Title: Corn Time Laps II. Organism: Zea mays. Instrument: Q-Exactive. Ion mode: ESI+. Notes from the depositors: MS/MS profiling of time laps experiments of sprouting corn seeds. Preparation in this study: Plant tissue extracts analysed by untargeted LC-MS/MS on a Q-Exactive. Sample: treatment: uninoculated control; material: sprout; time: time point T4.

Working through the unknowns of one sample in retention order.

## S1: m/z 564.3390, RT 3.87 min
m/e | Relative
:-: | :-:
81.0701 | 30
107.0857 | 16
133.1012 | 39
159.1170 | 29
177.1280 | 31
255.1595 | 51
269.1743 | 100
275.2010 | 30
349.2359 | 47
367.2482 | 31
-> Tentative formulas, best first: C27H50NO11+ 0.67. If right, neutral C27H46O11, [M+NH4]+. Under C27H50NO11+: main product ions: 367.2482 C21H35O5+, 275.2010 C18H27O2+, 269.1743 C15H25O4+, 255.1595 C14H23O4+, 177.1280 C12H17O+, 159.1170 C12H15+, 133.1012 C10H13+, 107.0857 C8H11+, 81.0701 C6H9+.

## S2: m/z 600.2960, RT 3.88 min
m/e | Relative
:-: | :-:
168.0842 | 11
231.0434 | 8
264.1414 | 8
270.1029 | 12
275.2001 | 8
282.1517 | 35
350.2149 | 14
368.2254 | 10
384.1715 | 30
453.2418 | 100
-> Best ion formula, uncertain: C28H46N3O9S+. Class: Carboxylic acids and derivatives. This scan alone may not settle the call. (p = 0.82).
Fragment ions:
  453.2418 = C23H37N2O5S+
  384.1715 = C18H28N2O5S+•
  368.2254 = C20H34NO3S+
  350.2149 = C20H32NO2S+
  282.1517 = C15H24NO2S+
  275.2001 = C18H27O2+
  270.1029 = C18H12N3+
  264.1414 = C15H22NOS+
  168.0842 = C9H14NS+

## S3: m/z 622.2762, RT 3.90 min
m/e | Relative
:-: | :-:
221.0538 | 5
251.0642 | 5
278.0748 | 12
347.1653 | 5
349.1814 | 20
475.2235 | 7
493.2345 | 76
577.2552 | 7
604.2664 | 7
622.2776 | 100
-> Ion C28H45N3NaO9S+, likely [M+Na]+ of C28H45N3O9S; structure open. Class: Carboxylic acids and derivatives. (p = 0.86).
Fragment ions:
  622.2776 = C28H45N3NaO9S+ (precursor)
  604.2664 = C28H43N3NaO8S+ loss of H2O
  577.2552 = C27H42N2NaO8S+ loss of CH3NO
  493.2345 = C23H38N2NaO6S+
  475.2235 = C23H36N2NaO5S+
  349.1814 = C18H30NaO3S+
  221.0538 = C8H10N2NaO4+

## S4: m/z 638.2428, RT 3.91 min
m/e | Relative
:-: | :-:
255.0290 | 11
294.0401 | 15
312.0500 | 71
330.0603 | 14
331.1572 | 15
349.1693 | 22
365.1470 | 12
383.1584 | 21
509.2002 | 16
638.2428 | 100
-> Precursor loses C5H7NO3 to 509.2002. Tentative formulas, best first: C25H40N3O16+ 0.12.

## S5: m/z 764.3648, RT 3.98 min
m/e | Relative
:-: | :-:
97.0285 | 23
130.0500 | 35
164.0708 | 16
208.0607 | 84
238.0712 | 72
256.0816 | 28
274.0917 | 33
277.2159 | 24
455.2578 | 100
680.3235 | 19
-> Small ions: 130.0500 C5H8NO3+, 97.0285 C5H5O2+.

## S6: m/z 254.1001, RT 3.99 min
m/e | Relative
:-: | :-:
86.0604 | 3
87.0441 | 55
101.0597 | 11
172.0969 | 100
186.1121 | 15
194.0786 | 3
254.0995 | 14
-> Tentatively 2-[acetyl(2-acetyloxyethyl)amino]ethyl acetate, CC(=O)OCCN(CCOC(C)=O)C(C)=O (C10H17NO5, [M+Na]+). Class: Carboxylic acids and derivatives. (p = 0.65).
Ranked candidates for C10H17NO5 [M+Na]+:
  2-[acetyl(2-acetyloxyethyl)amino]ethyl acetate, CC(=O)OCCN(CCOC(C)=O)C(C)=O (65%)
  something else (35%)
Fragment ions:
  254.0995 = C10H17NNaO5+ (precursor)
  186.1121 = C9H16NO3+ loss of CHNaO2
  172.0969 = C8H14NO3+ loss of C2H3NaO2
  101.0597 = C5H9O2+
  87.0441 = C4H7O2+

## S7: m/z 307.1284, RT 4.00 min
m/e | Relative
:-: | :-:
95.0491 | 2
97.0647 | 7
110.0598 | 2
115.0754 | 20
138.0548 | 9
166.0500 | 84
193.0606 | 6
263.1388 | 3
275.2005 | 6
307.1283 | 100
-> Tentative formulas, best first: C15H19N2O5+ 0.74. If right, neutral C15H18N2O5, [M+H]+. Under C15H19N2O5+: fragments: 193.0606 C9H9N2O3+, 166.0500 C8H8NO3+, 138.0548 C7H8NO2+, 115.0754 C6H11O2+, 97.0647 C6H9O+.

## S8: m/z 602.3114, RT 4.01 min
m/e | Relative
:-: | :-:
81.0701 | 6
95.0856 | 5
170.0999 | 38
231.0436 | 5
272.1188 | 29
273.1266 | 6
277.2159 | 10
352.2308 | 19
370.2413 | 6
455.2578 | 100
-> Best ion formula, uncertain: C28H48N3O9S+. Class: Carboxylic acids and derivatives. This scan alone may not settle the call. (p = 0.74).
Fragment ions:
  455.2578 = C23H39N2O5S+
  370.2413 = C20H36NO3S+
  352.2308 = C20H34NO2S+
  277.2159 = C18H29O2+
  272.1188 = C18H14N3+
  170.0999 = C9H16NS+
  95.0856 = C7H11+
  81.0701 = C6H9+

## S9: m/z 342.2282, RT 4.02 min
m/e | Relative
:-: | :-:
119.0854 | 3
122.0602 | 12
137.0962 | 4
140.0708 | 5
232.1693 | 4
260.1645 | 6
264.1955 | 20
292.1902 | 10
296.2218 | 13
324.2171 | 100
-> Ion C18H32NO5+, likely [M+H]+ of C18H31NO5; structure open. This scan alone may not settle the call. (p = 0.71).
Fragment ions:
  324.2171 = C18H30NO4+ loss of H2O
  296.2218 = C17H30NO3+ loss of CH2O2
  292.1902 = C17H26NO3+ loss of CH6O2
  264.1955 = C16H26NO2+ loss of C2H6O3
  260.1645 = C16H22NO2+ loss of C2H10O3
  232.1693 = C15H22NO+
  140.0708 = C7H10NO2+
  122.0602 = C7H8NO+

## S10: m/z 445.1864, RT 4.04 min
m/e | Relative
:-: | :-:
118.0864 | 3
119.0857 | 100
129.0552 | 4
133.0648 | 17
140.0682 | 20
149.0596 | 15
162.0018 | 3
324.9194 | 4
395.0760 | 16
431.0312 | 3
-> Best ion formula, uncertain: C24H29O8+. (p = 0.68).
Fragment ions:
  149.0596 = C9H9O2+
  133.0648 = C9H9O+
  119.0857 = C9H11+

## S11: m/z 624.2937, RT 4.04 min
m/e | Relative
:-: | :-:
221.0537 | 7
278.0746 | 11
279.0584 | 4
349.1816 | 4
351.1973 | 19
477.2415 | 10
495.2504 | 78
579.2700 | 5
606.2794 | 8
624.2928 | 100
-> Best ion formula, uncertain: C28H47N3NaO9S+. Class: Carboxylic acids and derivatives. (p = 0.83).
Fragment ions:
  624.2928 = C28H47N3NaO9S+ (precursor)
  606.2794 = C28H45N3NaO8S+ loss of H2O
  579.2700 = C27H44N2NaO8S+ loss of CH3NO
  495.2504 = C23H40N2NaO6S+
  349.1816 = C18H30NaO3S+
  221.0537 = C8H10N2NaO4+

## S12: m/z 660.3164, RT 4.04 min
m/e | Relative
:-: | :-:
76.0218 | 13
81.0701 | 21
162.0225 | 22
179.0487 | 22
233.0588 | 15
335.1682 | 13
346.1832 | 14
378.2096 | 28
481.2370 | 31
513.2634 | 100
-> Small ions: 81.0701 C6H9+. Tentative formulas, best first: C30H50N3O11S+ 0.18.

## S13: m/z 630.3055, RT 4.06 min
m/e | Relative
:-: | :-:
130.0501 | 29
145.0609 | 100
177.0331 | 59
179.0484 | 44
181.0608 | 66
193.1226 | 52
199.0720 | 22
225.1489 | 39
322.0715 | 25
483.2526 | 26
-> Best ion formula, uncertain: C29H48N3O10S+. This scan alone may not settle the call. (p = 0.79).
Fragment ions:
  483.2526 = C24H39N2O6S+
  225.1489 = C13H21O3+
  199.0720 = C8H11N2O4+
  193.1226 = C12H17O2+
  181.0608 = C8H9N2O3+
  145.0609 = C5H9N2O3+
  130.0501 = C5H8NO3+

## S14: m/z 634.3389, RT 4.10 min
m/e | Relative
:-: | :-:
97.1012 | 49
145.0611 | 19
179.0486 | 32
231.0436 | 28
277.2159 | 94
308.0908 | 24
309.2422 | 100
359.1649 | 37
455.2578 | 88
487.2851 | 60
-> Ion C29H52N3O10S+, likely [M+H]+ of C29H51N3O10S; structure open. (p = 0.75).
Fragment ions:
  487.2851 = C24H43N2O6S+
  455.2578 = C23H39N2O5S+
  309.2422 = C19H33O3+
  277.2159 = C18H29O2+
  145.0611 = C5H9N2O3+
  97.1012 = C7H13+

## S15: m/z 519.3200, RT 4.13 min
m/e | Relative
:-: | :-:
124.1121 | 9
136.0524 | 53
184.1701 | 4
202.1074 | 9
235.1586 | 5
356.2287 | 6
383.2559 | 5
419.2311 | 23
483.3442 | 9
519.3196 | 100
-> Precursor loses HCl to 483.3442. Small ions: 124.1121 C8H14N+.

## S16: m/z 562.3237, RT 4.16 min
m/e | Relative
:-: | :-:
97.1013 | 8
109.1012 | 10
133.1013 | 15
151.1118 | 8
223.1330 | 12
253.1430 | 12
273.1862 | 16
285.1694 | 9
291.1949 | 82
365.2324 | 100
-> Best ion formula, uncertain: C27H48NO11+. (p = 0.77).
Fragment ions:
  365.2324 = C21H33O5+
  291.1949 = C18H27O3+
  285.1694 = C15H25O5+
  273.1862 = C18H25O2+
  253.1430 = C14H21O4+
  223.1330 = C13H19O3+
  151.1118 = C10H15O+
  133.1013 = C10H13+
  109.1012 = C8H13+
  97.1013 = C7H13+

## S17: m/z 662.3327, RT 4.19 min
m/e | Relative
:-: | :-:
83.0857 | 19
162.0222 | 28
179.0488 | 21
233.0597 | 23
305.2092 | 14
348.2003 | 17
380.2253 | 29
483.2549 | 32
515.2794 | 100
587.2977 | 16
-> Best ion formula, uncertain: C30H52N3O11S+. This scan alone may not settle the call. (p = 0.76).
Fragment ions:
  587.2977 = C28H47N2O9S+ loss of C2H5NO2
  515.2794 = C25H43N2O7S+
  380.2253 = C21H34NO3S+
  305.2092 = C17H27N3O2+•
  162.0222 = C5H8NO3S+
  83.0857 = C6H11+

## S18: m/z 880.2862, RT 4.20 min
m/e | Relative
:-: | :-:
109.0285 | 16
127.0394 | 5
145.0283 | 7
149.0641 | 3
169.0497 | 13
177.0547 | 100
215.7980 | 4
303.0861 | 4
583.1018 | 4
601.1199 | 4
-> [M+NH4]+ of C40H46O21; a weak lead is COc1cc(C=CC(=O)OCC2OC(COC(C)=O)(OC3OC(COC(C)=O)C(O)C(OC(C)=O)C3OC(C)=O)C(OC(=O)C=Cc3ccc(O)c(OC)c3)C2O)ccc1O or something close to it. Class: Carboxylic acids and derivatives. (p = 0.53).
Ranked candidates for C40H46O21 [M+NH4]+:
  COc1cc(C=CC(=O)OCC2OC(COC(C)=O)(OC3OC(COC(C)=O)C(OC(C)=O)C(O)C3OC(C)=O)C(OC(=O)C=Cc3ccc(O)c(OC)c3)C2O)ccc1O (30%)
  COc1cc(C=CC(=O)OCC2OC(COC(C)=O)(OC3OC(COC(C)=O)C(O)C(OC(C)=O)C3OC(C)=O)C(OC(=O)C=Cc3ccc(O)c(OC)c3)C2O)ccc1O (19%)
  COc1cc(C=CC(=O)OCC2OC(COC(C)=O)(OC3OC(COC(C)=O)C(OC(C)=O)C(OC(C)=O)C3O)C(OC(=O)C=Cc3ccc(O)c(OC)c3)C2O)ccc1O (9%)
  something else (42%)
Fragment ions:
  303.0861 = C16H15O6+
  177.0547 = C10H9O3+
  169.0497 = C8H9O4+
  145.0283 = C9H5O2+
  127.0394 = C6H7O3+
  109.0285 = C6H5O2+

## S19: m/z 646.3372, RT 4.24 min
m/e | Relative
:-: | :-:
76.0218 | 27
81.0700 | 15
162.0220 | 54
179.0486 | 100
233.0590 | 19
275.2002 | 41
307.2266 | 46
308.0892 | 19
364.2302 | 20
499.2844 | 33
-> Best ion formula, uncertain: C30H52N3O10S+. Class: Carboxylic acids and derivatives. (p = 0.57).
Ranked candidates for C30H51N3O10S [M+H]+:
  S-(9-hydroxy-PGA1)-glutathione, CCCCCC(O)C=CC1C(SCC(NC(=O)CCC(N)C(=O)O)C(=O)NCC(=O)O)CC(O)C1CCCCCCC(=O)O (15%)
  S-(11-hydroxy-9-deoxy-delta12-PGD2)-glutathione, CCCCCC(O)CC(SCC(NC(=O)CCC(N)C(=O)O)C(=O)NCC(=O)O)C1C(O)CCC1CC=CCCCC(=O)O (12%)
  something else (73%)
Fragment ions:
  499.2844 = C25H43N2O6S+
  364.2302 = C21H34NO2S+
  307.2266 = C19H31O3+
  275.2002 = C18H27O2+
  162.0220 = C5H8NO3S+
  81.0700 = C6H9+
  76.0218 = C2H6NS+

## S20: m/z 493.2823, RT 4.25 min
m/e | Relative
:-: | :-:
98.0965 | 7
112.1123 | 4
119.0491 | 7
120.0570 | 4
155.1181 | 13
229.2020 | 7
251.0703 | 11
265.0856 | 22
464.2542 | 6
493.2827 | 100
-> [M+H]+ of C28H36N4O4; a weak lead is O=C1C2c3cc(ccc3OC2c2ccc(O)cc2)C2CC(O)=NCCCN1CCCCNCCCN2 or something close to it. Class: 2-arylbenzofuran flavonoids. (p = 0.52).
Ranked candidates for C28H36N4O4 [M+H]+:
  O=C1C2c3cc(ccc3OC2c2ccc(O)cc2)C2CC(O)=NCCCN1CCCCNCCCN2 (35%)
  O=C1CC2NCCCNCCCCN(CCCN1)C(=O)C=Cc1ccc(O)c(c1)Oc1ccc2cc1 (12%)
  O=C1CC2NCCCNCCCCN(CCCN1)C(=O)C1c3c(cccc32)OC1c1ccc(O)cc1 (11%)
  O=C1CC2NCCCCNCCCN(CCCN1)C(=O)C1c3cc2ccc3OC1c1ccc(O)cc1 (6%)
  something else (36%)
Fragment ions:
  493.2827 = C28H37N4O4+ (precursor)
  464.2542 = C27H34N3O4+ loss of CH3N
  265.0856 = C17H13O3+
  251.0703 = C16H11O3+
  229.2020 = C11H25N4O+
  155.1181 = C8H15N2O+
  120.0570 = C8H8O+•
  119.0491 = C8H7O+
  112.1123 = C7H14N+
  98.0965 = C6H12N+

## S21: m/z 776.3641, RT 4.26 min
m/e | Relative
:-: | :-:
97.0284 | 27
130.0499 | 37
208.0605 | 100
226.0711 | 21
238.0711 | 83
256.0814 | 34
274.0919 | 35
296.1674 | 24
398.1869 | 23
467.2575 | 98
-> Small ions: 130.0499 C5H8NO3+, 97.0284 C5H5O2+.

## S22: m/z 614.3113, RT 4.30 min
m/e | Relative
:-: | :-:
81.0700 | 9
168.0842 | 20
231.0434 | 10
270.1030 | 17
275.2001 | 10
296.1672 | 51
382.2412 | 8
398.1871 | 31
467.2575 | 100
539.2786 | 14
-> Ion C29H48N3O9S+, likely [M+H]+ of C29H47N3O9S; structure open. Class: Carboxylic acids and derivatives. This ion alone may not settle the call. (p = 0.80).
Fragment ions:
  539.2786 = C27H43N2O7S+ loss of C2H5NO2
  467.2575 = C24H39N2O5S+
  398.1871 = C19H30N2O5S+•
  382.2412 = C21H36NO3S+
  296.1672 = C16H26NO2S+
  275.2001 = C18H27O2+
  270.1030 = C18H12N3+
  168.0842 = C9H14NS+
  81.0700 = C6H9+

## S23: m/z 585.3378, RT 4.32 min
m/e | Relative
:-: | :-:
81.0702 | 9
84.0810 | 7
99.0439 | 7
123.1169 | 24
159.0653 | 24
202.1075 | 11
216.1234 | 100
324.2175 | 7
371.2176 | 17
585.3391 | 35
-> Best ion formula, uncertain: C29H49N2O10+. (p = 0.58).
Fragment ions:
  585.3391 = C29H49N2O10+ (precursor)
  371.2176 = C18H31N2O6+
  324.2175 = C18H30NO4+
  216.1234 = C10H18NO4+
  202.1075 = C9H16NO4+
  159.0653 = C7H11O4+
  123.1169 = C9H15+
  99.0439 = C5H7O2+
  84.0810 = C5H10N+
  81.0702 = C6H9+

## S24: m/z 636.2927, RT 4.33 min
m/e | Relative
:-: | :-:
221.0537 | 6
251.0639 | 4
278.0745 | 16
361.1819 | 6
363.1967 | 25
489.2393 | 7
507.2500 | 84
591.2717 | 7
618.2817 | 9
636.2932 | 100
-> Ion C29H47N3NaO9S+, likely [M+Na]+ of C29H47N3O9S; structure open. Class: Carboxylic acids and derivatives. (p = 0.84).
Fragment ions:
  636.2932 = C29H47N3NaO9S+ (precursor)
  618.2817 = C29H45N3NaO8S+ loss of H2O
  591.2717 = C28H44N2NaO8S+ loss of CH3NO
  507.2500 = C24H40N2NaO6S+
  489.2393 = C24H38N2NaO5S+
  221.0537 = C8H10N2NaO4+

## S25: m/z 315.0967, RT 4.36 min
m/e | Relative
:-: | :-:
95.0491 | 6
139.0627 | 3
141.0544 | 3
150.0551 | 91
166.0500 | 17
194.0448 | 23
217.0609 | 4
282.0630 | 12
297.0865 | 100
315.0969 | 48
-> Precursor loses H2O to 297.0865. Tentative formulas, best first: C16H15N2O5+ 0.73. If right, neutral C16H14N2O5, [M+H]+. Under C16H15N2O5+: assigned ions: 297.0865 C16H13N2O4+, 194.0448 C9H8NO4+, 166.0500 C8H8NO3+, 150.0551 C8H8NO2+, 95.0491 C6H7O+.

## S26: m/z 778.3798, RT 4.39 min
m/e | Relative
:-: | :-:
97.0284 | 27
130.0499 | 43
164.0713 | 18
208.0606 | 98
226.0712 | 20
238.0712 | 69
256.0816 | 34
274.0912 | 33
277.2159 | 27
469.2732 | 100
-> Small ions: 130.0499 C5H8NO3+, 97.0284 C5H5O2+.

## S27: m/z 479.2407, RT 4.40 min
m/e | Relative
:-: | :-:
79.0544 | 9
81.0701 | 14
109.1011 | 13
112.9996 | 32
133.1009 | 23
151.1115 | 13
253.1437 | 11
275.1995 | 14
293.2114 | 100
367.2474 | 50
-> Tentative formulas, best first: C22H40O9P+ 0.73; C27H36NaO6+ 0.24. If right, neutral C22H39O9P, [M+H]+. Under C22H40O9P+: peaks explained: 367.2474 C21H35O5+, 293.2114 C18H29O3+, 275.1995 C18H27O2+, 253.1437 C14H21O4+, 151.1115 C10H15O+, 133.1009 C10H13+, 112.9996 CH6O4P+, 109.1011 C8H13+, 81.0701 C6H9+, 79.0544 C6H7+.

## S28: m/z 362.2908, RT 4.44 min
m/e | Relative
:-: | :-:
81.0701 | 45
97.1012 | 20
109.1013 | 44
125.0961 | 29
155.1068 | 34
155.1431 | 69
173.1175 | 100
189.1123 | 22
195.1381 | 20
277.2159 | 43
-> Tentatively the lipid FA 19:1;O3 (C19H36O5, [M+NH4]+). (p = 0.69).
Fragment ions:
  277.2159 = C18H29O2+ loss of CH11NO3
  195.1381 = C12H19O2+
  189.1123 = C9H17O4+
  173.1175 = C9H17O3+
  155.1431 = C10H19O+
  155.1068 = C9H15O2+
  125.0961 = C8H13O+
  109.1013 = C8H13+
  97.1012 = C7H13+
  81.0701 = C6H9+

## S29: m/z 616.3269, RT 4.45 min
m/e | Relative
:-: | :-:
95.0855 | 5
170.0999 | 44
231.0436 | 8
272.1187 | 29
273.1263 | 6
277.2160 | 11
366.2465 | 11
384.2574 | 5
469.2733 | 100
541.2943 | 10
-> Best ion formula, uncertain: C29H50N3O9S+. This scan alone may not settle the call. (p = 0.68).
Fragment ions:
  541.2943 = C27H45N2O7S+ loss of C2H5NO2
  469.2733 = C24H41N2O5S+
  366.2465 = C21H36NO2S+
  277.2160 = C18H29O2+
  272.1187 = C18H14N3+
  170.0999 = C9H16NS+
  95.0855 = C7H11+

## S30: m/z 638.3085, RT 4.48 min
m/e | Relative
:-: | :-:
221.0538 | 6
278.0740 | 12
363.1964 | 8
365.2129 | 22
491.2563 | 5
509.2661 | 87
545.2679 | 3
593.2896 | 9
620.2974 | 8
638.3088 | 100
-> Precursor loses CH3NO to 593.2896, C5H7NO3 to 509.2661. Tentative formulas, best first: C32H49NO10P+ 0.79. If right, neutral C32H48NO10P, [M+H]+. Under C32H49NO10P+: peaks explained: 620.2974 C32H47NO9P+, 593.2896 C31H46O9P+, 509.2661 C27H42O7P+, 491.2563 C27H40O6P+, 365.2129 C24H29O3+, 363.1964 C24H27O3+.

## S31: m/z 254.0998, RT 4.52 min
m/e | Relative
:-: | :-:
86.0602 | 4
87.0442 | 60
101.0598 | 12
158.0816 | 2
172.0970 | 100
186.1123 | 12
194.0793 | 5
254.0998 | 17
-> Tentatively 2-[acetyl(2-acetyloxyethyl)amino]ethyl acetate, CC(=O)OCCN(CCOC(C)=O)C(C)=O (C10H17NO5, [M+Na]+). Class: Carboxylic acids and derivatives. (p = 0.65).
Ranked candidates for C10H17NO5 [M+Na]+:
  2-[acetyl(2-acetyloxyethyl)amino]ethyl acetate, CC(=O)OCCN(CCOC(C)=O)C(C)=O (65%)
  something else (35%)
Fragment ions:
  254.0998 = C10H17NNaO5+ (precursor)
  194.0793 = C8H13NNaO3+ loss of C2H4O2
  186.1123 = C9H16NO3+ loss of CHNaO2
  172.0970 = C8H14NO3+ loss of C2H3NaO2
  101.0598 = C5H9O2+
  87.0442 = C4H7O2+
  86.0602 = C4H8NO+

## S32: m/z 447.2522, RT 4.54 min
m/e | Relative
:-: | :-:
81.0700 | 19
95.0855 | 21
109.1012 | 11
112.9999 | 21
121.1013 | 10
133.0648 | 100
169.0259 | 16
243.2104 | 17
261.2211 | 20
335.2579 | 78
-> Best ion formula, uncertain: C22H40O7P+. (p = 0.54).
Ranked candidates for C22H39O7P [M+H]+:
  CCC=CCC=CCC=CCCCCCCCC(=O)OCC(O)COP(=O)(O)OC (in silico) (17%)
  something else (83%)
Fragment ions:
  335.2579 = C21H35O3+
  261.2211 = C18H29O+
  243.2104 = C18H27+
  169.0259 = C4H10O5P+
  133.0648 = C9H9O+
  121.1013 = C9H13+
  112.9999 = CH6O4P+
  109.1012 = C8H13+
  95.0855 = C7H11+
  81.0700 = C6H9+

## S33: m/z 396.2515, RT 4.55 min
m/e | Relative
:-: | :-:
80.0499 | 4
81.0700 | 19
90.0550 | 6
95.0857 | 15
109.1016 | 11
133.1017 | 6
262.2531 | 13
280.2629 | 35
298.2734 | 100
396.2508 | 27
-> Ion C18H39NO6P+, likely [M+H]+ of C18H38NO6P; structure open. (p = 0.76).
Fragment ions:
  396.2508 = C18H39NO6P+ (precursor)
  298.2734 = C18H36NO2+ loss of H3PO4
  133.1017 = C10H13+
  109.1016 = C8H13+
  95.0857 = C7H11+
  90.0550 = C3H8NO2+
  81.0700 = C6H9+

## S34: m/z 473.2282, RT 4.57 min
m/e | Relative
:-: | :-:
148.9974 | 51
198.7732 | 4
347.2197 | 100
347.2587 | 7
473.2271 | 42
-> Best ion formula, uncertain: C21H39NaO8P+. (p = 0.52).
Ranked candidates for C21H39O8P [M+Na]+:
  CCC=CCCCCCCCC(=O)OC(COC(=O)CCC)COP(=O)(O)OCC (43%)
  something else (57%)
Fragment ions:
  473.2271 = C21H39NaO8P+ (precursor)
  347.2197 = C19H32NaO4+
  148.9974 = C2H7NaO4P+
